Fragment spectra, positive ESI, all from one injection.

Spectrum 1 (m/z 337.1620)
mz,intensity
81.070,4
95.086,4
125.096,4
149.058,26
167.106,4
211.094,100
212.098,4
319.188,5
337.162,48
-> Assigned ions: 211.094 C9H16NaO4+, 167.106 C10H15O2+, 149.058 C7H10NaO2+. C16H26NaO6+; most likely C16H26O6 as [M+Na]+. No structure assigned. It comes off at 279 s.

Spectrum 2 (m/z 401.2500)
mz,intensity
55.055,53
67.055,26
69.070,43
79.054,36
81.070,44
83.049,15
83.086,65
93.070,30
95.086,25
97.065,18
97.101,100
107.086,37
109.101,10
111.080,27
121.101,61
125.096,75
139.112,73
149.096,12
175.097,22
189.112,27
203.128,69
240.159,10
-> Fragments with one fitting formula: 139.112 C9H15O+, 97.101 C7H13+, 83.086 C6H11+. It comes off at 278 s.

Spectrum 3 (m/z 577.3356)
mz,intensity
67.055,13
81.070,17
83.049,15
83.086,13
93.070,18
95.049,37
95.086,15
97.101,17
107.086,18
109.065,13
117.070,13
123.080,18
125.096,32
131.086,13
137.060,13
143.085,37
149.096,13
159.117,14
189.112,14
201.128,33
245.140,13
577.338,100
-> Fragments with one fitting formula: 143.085 C11H11+, 95.049 C6H7O+, 93.070 C7H9+. Tentative formulas, best first: C32H49O9+ (100% of fragment height). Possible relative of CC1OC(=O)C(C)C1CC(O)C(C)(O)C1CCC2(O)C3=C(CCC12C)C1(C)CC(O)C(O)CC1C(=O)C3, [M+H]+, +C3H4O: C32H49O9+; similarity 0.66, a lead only. It comes off at 284 s.

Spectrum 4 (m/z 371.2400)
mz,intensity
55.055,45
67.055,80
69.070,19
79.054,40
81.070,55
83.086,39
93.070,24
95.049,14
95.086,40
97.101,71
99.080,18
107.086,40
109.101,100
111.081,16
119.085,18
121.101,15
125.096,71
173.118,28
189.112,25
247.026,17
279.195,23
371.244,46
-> Fragments with one fitting formula: 109.101 C8H13+, 97.101 C7H13+, 67.055 C5H7+. Tentative formulas, best first: C18H36NaO6+ (97% of fragment height). It comes off at 283 s.

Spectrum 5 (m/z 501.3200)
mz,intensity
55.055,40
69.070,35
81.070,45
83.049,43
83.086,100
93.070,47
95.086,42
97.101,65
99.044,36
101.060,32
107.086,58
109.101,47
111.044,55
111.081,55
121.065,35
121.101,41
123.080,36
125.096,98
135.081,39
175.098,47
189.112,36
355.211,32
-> Best ion formula, uncertain: C30H45O6+. It comes off at 281 s.

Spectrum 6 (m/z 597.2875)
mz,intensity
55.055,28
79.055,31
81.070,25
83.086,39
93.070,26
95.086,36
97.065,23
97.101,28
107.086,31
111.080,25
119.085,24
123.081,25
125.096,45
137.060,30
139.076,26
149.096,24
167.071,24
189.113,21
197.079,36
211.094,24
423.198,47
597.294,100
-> Fragments with one fitting formula: 107.086 C8H11+, 95.086 C7H11+, 83.086 C6H11+. Tentative formulas, best first: C28H46NaO12+ (100% of fragment height). It comes off at 285 s.

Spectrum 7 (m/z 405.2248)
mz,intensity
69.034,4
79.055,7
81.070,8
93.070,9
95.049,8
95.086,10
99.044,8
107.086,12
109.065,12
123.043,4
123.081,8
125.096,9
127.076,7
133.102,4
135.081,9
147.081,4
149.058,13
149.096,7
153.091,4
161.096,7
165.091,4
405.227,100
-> Fragments with one fitting formula: 109.065 C7H9O+, 107.086 C8H11+, 95.086 C7H11+. It comes off at 284 s.

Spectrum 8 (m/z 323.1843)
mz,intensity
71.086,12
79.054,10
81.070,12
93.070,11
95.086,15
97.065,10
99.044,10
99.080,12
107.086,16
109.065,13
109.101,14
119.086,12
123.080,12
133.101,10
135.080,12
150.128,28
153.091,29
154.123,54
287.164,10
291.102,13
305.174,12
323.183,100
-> Neutral losses: H2O to 305.174, 2 H2O to 287.164. Fragments with one fitting formula: 154.123 C9H16NO+, 150.128 C10H16N+, 107.086 C8H11+. It comes off at 278 s.

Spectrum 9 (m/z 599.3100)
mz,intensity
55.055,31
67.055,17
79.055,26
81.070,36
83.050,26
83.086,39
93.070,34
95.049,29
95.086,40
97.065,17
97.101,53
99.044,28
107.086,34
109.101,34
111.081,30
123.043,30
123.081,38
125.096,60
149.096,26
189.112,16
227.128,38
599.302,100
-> Fragments with one fitting formula: 97.101 C7H13+, 95.086 C7H11+, 83.086 C6H11+. It comes off at 282 s.

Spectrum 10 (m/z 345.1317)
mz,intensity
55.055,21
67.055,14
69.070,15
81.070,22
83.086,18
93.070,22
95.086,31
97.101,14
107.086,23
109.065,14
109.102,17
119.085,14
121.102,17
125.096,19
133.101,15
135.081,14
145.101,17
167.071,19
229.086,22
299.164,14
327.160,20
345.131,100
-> Fragments with one fitting formula: 107.086 C8H11+, 95.086 C7H11+, 81.070 C6H9+. Tentative formulas, best first: C19H21O6+ (90% of fragment height). It comes off at 285 s.

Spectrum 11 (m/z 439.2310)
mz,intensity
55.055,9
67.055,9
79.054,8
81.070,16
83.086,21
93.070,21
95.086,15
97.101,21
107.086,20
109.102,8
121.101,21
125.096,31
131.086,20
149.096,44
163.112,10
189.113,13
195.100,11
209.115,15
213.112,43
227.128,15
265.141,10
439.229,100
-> Fragments with one fitting formula: 149.096 C10H13O+, 97.101 C7H13+, 93.070 C7H9+. It comes off at 283 s.

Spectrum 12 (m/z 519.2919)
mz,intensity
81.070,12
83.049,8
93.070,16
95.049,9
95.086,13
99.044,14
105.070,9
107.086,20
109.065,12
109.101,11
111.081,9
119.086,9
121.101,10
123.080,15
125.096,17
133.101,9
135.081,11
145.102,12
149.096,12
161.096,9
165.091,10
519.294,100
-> Assigned ions: 123.080 C8H11O+, 107.086 C8H11+, 99.044 C5H7O2+, 95.086 C7H11+, 93.070 C7H9+, 81.070 C6H9+. C27H44NaO8+; most likely C27H44O8 as [M+Na]+. No structure assigned. It comes off at 279 s.
Possible structures for C27H44O8 [M+Na]+ (probability): muristerone a, CC(C)CCC(O)C(C)(O)C1CCC2(O)C3=CC(=O)C4(O)CC(O)C(O)CC4(C)C3C(O)CC12C (7%) | CC(C)(O)CCC(O)C(C)(O)C1CCC2(O)C3=CC(=O)C4(O)CC(O)C(O)CC4(C)C3CCC12C (6%) | Turkesterone, CC(C)(O)CCC(O)C(C)(O)C1CCC2(O)C3=CC(=O)C4CC(O)C(O)CC4(C)C3C(O)CC12C (6%) | none of these (81%)

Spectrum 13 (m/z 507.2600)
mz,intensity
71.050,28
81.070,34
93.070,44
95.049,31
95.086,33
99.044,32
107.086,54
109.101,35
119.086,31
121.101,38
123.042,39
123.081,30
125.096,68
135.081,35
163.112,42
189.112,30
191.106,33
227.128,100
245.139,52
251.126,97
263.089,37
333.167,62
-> Fragments with one fitting formula: 163.112 C11H15O+, 107.086 C8H11+, 93.070 C7H9+. Tentative formulas, best first: C28H35N4O5+ (95% of fragment height). It comes off at 278 s.

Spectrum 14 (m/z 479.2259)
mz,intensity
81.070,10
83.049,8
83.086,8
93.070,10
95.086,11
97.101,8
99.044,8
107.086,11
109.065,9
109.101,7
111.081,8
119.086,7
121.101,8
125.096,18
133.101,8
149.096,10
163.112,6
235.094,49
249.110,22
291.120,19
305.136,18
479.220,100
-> Fragments with one fitting formula: 107.086 C8H11+, 95.086 C7H11+, 93.070 C7H9+. Tentative formulas, best first: C23H36NaO9+ (100% of fragment height). It comes off at 283 s.

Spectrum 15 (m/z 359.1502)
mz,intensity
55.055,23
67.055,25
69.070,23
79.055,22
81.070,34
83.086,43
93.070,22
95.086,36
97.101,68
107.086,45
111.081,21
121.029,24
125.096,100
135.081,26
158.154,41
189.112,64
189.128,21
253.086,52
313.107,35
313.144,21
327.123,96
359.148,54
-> Best ion formula, uncertain: C20H23O6+. It comes off at 280 s.
Possible structures for C20H22O6 [M+H]+ (probability): pinoresinol, COc1cc(C2OCC3C(c4ccc(O)c(OC)c4)OCC23)ccc1O (8%) | Columbin, CC12CC(c3ccoc3)OC(=O)C1CCC1(C)C2C2C=CC1(O)C(=O)O2 (5%) | none of these (87%)

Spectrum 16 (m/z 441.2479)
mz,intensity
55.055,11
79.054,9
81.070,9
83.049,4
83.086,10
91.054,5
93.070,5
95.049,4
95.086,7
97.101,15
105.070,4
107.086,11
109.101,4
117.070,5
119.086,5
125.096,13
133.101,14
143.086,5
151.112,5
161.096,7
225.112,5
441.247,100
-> Fragments with one fitting formula: 107.086 C8H11+, 97.101 C7H13+, 55.055 C4H7+. Tentative formulas, best first: C23H37O8+ (100% of fragment height). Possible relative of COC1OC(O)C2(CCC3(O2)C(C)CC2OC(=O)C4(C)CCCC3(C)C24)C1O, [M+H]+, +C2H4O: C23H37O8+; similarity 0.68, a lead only. It comes off at 281 s.

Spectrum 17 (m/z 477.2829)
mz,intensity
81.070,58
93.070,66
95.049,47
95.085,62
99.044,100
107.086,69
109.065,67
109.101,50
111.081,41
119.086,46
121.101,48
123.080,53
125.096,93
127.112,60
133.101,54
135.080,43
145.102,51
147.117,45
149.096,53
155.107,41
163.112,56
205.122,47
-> Fragments with one fitting formula: 109.065 C7H9O+, 107.086 C8H11+, 99.044 C5H7O2+. Tentative formulas, best first: C27H41O7+ (100% of fragment height); C31H41O2S+ (100% of fragment height). Top candidate: [M+H]+ of C27H40O7. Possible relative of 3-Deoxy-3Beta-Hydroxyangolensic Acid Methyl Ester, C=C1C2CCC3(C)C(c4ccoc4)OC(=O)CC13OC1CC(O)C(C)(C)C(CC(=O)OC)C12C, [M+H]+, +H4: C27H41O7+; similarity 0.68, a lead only. It comes off at 279 s.

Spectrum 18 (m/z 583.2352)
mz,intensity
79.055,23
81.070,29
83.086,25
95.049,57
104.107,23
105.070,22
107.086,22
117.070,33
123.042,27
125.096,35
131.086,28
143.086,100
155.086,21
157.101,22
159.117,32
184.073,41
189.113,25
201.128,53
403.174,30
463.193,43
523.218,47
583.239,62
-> Neutral losses: C6H12O6 to 403.174. Fragments with one fitting formula: 143.086 C11H11+, 117.070 C9H9+, 95.049 C6H7O+. It comes off at 285 s.

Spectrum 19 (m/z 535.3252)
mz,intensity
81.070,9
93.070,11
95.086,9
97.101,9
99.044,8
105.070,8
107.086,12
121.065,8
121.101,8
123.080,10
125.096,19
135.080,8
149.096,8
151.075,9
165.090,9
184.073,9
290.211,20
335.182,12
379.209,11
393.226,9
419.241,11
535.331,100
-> Fragments with one fitting formula: 123.080 C8H11O+, 107.086 C8H11+, 93.070 C7H9+. It comes off at 282 s.

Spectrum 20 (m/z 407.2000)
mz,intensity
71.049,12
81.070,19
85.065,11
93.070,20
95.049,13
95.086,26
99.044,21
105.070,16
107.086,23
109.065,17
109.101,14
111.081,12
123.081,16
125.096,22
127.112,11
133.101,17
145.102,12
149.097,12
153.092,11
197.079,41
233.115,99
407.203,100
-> Fragments with one fitting formula: 107.086 C8H11+, 99.044 C5H7O2+, 95.086 C7H11+. It comes off at 279 s.

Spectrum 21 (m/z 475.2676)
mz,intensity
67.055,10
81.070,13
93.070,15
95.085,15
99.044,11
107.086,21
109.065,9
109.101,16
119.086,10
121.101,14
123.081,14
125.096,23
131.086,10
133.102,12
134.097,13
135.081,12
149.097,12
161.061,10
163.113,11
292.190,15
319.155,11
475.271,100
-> Best ion formula, uncertain: C27H39O7+. A better scan would help confirm this. It comes off at 282 s.

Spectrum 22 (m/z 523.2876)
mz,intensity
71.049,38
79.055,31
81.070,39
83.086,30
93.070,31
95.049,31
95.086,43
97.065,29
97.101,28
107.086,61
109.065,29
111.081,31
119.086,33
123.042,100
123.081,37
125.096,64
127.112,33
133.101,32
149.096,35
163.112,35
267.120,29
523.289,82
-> Best ion formula, uncertain: C28H43O9+. The call may need more than this one scan. It comes off at 280 s.

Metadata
Organism or sample type: Homo sapiens
Acquired on: Q Exactive
Run details: swab type: S3; material: feces; extract: 90% methanol; method: C18 RP-UHPLC Q Exactive positive
Title: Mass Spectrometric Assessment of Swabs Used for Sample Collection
